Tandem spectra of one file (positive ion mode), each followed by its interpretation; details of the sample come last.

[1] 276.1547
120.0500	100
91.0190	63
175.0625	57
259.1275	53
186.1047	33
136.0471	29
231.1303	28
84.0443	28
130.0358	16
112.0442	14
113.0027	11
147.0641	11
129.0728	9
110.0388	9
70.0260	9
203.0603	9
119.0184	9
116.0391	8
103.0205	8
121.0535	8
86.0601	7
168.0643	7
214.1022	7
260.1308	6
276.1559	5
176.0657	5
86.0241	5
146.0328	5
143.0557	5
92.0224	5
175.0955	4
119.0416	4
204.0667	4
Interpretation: Losses from the precursor: NH3 to 259.1275. Fragments with one fitting formula: 86.0601 C4H8NO+, 86.0241 C3H4NO2+, 84.0443 C4H6NO+. Possible markers: 84.0443 (glutamate or glutamine fragment). Formula: undetermined. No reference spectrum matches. RT = 0.5 min

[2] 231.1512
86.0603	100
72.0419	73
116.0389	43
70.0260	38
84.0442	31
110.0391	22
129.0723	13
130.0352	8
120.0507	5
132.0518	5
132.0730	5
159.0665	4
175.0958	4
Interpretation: Fragments with one fitting formula: 86.0603 C4H8NO+, 84.0442 C4H6NO+. Possible markers: 84.0442 (glutamate or glutamine fragment). Formula: undetermined. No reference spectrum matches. RT = 0.6 min

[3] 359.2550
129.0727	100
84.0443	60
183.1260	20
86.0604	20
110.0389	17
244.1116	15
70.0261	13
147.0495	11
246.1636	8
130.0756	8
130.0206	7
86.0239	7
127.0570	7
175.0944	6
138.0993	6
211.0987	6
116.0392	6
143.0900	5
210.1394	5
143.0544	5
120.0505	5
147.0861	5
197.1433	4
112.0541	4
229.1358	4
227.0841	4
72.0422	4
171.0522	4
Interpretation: Fragments with one fitting formula: 86.0604 C4H8NO+, 86.0239 C3H4NO2+, 84.0443 C4H6NO+. Possible markers: 84.0443 (glutamate or glutamine fragment). Formula: undetermined. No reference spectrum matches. RT = 0.5 min

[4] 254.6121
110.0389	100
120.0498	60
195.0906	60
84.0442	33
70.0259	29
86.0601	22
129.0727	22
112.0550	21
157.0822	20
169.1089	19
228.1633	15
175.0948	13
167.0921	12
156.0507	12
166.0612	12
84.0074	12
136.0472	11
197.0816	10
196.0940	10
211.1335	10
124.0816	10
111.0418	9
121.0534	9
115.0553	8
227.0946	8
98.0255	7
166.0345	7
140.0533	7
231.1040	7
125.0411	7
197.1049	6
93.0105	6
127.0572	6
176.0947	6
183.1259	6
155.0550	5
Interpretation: Formula: undetermined. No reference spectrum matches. RT = 0.5 min

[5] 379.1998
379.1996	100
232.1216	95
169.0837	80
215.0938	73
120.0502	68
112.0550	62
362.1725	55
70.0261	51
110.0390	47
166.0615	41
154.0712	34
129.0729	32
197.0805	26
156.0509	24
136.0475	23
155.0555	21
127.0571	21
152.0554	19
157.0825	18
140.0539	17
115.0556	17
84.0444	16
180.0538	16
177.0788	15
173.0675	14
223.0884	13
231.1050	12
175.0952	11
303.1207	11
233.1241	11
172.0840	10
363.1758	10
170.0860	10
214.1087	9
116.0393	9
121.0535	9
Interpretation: Losses from the precursor: NH3 to 362.1725. Fragments with one fitting formula: 84.0444 C4H6NO+. Possible markers: 84.0444 (glutamate or glutamine fragment). Formula: undetermined. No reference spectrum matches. RT = 0.4 min

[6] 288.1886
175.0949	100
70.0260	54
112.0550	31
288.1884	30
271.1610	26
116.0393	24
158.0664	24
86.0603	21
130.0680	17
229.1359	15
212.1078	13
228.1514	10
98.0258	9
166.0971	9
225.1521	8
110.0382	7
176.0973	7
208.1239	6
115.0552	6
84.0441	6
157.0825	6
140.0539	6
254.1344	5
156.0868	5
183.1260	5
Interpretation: Losses from the precursor: NH3 to 271.1610. Fragments with one fitting formula: 86.0603 C4H8NO+, 84.0441 C4H6NO+. Formula: undetermined. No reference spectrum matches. RT = 0.3 min

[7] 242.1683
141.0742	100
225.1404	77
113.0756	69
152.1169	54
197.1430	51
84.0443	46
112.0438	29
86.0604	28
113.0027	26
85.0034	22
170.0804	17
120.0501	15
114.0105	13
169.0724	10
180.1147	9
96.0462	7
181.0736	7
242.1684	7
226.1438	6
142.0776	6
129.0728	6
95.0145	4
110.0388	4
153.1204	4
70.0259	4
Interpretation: Losses from the precursor: NH3 to 225.1404. Formula: undetermined. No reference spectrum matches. RT = 0.5 min

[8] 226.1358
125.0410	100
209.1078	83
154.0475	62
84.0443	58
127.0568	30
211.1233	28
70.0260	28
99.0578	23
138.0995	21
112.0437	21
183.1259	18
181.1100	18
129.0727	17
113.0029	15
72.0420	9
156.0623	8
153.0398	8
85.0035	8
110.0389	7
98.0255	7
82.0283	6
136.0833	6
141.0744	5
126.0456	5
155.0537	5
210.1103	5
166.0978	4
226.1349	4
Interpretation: Best ion formula, uncertain: C14H16N3+. A better scan would help confirm this. Much of the strong signal is not assigned to this ion. RT = 0.3 min

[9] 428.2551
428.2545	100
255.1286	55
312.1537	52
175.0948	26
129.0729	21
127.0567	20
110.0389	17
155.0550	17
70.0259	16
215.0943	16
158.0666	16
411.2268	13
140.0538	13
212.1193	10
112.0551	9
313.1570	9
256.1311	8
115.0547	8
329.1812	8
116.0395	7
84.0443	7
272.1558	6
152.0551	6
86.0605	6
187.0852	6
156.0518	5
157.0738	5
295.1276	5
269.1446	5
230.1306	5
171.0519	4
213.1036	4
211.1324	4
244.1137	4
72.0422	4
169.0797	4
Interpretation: Losses from the precursor: NH3 to 411.2268. Fragments with one fitting formula: 115.0547 C9H7+, 86.0605 C4H8NO+, 84.0443 C4H6NO+. Formula: undetermined. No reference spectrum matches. RT = 0.3 min

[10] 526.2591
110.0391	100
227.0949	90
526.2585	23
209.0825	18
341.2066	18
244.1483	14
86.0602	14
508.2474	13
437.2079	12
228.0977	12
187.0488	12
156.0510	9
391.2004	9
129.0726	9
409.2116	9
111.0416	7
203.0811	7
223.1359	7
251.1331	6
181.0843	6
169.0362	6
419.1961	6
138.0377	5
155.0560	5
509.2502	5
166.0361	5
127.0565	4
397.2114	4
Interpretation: Losses from the precursor: H2O to 508.2474. Fragments with one fitting formula: 86.0602 C4H8NO+. Formula: undetermined. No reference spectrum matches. RT = 0.5 min

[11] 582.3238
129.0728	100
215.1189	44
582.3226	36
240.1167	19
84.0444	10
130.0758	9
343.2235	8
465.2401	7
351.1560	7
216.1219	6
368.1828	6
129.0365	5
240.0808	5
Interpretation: Fragments with one fitting formula: 84.0444 C4H6NO+. Ranked ion formulas (unconfirmed): C29H48N3O7S+ 0.28. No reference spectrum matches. RT = 0.7 min

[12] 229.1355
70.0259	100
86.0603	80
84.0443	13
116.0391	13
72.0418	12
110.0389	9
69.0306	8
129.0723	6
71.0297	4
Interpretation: Fragments with one fitting formula: 86.0603 C4H8NO+, 84.0443 C4H6NO+. Formula: undetermined. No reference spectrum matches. RT = 0.5 min

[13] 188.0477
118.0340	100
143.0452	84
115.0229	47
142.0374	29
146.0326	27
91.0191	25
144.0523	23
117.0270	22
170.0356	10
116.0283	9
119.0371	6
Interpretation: Losses from the precursor: H2O to 170.0356. Formula: undetermined. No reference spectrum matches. RT = 0.6 min

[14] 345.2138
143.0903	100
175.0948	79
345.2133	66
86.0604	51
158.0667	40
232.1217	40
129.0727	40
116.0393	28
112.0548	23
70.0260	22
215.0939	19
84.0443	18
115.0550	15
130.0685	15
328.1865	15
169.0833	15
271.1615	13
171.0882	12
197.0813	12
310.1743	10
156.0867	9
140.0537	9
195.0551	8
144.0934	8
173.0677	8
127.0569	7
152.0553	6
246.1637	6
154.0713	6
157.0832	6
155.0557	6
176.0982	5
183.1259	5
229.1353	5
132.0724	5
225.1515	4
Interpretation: Losses from the precursor: NH3 to 328.1865. Fragments with one fitting formula: 115.0550 C9H7+, 86.0604 C4H8NO+, 84.0443 C4H6NO+. Possible markers: 84.0443 (glutamate or glutamine fragment). Formula: undetermined. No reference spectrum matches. RT = 0.3 min

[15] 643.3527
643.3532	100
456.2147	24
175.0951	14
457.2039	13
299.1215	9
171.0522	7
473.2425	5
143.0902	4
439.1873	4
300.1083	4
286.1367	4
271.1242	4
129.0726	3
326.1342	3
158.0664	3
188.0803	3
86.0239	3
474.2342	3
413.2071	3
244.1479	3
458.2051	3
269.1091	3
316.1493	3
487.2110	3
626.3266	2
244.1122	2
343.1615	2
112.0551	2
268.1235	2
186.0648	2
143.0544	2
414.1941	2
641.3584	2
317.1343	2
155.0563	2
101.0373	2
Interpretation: Losses from the precursor: NH3 to 626.3266. Fragments with one fitting formula: 86.0239 C3H4NO2+. Formula: undetermined. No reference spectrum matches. RT = 0.5 min

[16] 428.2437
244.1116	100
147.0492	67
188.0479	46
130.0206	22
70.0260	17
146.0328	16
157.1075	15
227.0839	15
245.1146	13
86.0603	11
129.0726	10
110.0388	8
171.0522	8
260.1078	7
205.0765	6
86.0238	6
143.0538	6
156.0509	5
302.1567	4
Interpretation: Fragments with one fitting formula: 86.0603 C4H8NO+, 86.0238 C3H4NO2+. Formula: undetermined. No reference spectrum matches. RT = 0.7 min

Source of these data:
Mass spectrometer: impact HD
Preparation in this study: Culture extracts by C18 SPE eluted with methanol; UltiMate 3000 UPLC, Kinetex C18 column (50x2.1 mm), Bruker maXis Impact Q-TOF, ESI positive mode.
This injection: run type: medium control; medium: BHI; time: 48 h; material: bacterial culture extract
Project: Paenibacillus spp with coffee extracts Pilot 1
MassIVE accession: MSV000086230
